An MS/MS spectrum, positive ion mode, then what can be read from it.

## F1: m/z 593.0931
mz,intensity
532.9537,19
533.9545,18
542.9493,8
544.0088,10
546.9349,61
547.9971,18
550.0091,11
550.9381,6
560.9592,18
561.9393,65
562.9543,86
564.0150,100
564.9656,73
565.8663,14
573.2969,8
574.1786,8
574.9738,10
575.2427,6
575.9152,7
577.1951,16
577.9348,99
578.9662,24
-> Reads as inorganic or metal-containing ion. Confidence 0.65. Retention 505 s.

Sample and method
Organism: Fungi
MS platform: amaZon X
Preparation in this study: Crude extracts of fungal strains in pure culture analysed by UPLC-ESI-MS/MS on an amaZon X ion trap.
Sample metadata: setting: root endosphere isolate; material: crude extract of pure fungal culture; method: UPLC-ESI-MS/MS, amaZon X
Title: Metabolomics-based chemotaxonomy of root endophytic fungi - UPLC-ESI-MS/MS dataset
